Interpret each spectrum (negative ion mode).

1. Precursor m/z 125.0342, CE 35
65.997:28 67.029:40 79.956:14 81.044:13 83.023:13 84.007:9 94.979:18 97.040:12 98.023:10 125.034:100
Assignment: Precursor loses HCN to 98.023, CO to 97.040, C2H2O to 83.023, CO2 to 81.044. No confident formula. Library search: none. RT 19.0 min.

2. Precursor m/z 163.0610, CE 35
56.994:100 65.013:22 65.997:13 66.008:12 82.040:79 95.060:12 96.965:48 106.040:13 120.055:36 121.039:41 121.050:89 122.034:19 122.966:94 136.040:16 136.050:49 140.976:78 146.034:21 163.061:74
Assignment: Best ion formula, uncertain: C7H7N4O-. This spectrum alone may not be enough to confirm it. Some main peaks are unassigned, so the spectrum may be mixed. The spectrum may be mixed. RT 19.7 min.

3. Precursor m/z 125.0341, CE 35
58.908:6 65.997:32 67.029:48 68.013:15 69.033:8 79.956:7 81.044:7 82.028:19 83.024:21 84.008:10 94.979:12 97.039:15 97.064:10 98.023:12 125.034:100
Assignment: Precursor loses HCN to 98.023, CO to 97.039, C2H2O to 83.024, HNCO to 82.028. No confident formula. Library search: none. RT 19.9 min.

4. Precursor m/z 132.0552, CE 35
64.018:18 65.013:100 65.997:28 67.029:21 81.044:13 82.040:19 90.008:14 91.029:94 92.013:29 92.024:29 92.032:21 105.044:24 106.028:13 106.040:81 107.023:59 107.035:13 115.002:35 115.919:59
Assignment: Precursor loses HCN to 105.044, C3H6 to 90.008. No confident formula. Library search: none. RT 20.4 min.

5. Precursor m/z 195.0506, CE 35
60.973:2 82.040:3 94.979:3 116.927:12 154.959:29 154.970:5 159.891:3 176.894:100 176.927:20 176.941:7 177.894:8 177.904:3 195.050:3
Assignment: Likely inorganic or metal-containing ion. The spectrum may be mixed. RT 20.5 min.

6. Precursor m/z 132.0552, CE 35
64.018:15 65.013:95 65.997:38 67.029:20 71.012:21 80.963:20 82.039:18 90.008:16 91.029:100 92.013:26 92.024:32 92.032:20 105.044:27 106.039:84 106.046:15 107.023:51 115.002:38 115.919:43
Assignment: Precursor loses HCN to 105.044, C3H6 to 90.008. No confident formula. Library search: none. RT 21.3 min.

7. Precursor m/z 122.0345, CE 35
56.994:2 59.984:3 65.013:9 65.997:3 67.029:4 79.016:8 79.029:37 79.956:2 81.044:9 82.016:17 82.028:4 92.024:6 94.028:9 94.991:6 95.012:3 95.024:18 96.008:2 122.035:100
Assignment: Precursor loses HCN to 95.024, CH2O to 92.024, HNCO to 79.029. No confident formula. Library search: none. RT 22.0 min.

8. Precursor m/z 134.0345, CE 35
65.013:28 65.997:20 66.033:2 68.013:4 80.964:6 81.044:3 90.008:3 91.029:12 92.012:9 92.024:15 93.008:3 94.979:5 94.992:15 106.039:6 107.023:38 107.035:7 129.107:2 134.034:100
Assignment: Precursor loses HCN to 107.023, CO to 106.039, C2H2O to 92.024, HNCO to 91.029. No confident formula. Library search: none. RT 22.1 min.

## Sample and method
Organism: Mus musculus
Acquired on: Thermo Q Exactive Orbitrap
Sample metadata: method: HILIC, polarity switching, 13C-glucose tracing; material: placenta; genotype: Akita (diabetic dam); chromatography: HILIC; SeQuant ZIC-HILIC (150 x 2.1mm,5um)
Data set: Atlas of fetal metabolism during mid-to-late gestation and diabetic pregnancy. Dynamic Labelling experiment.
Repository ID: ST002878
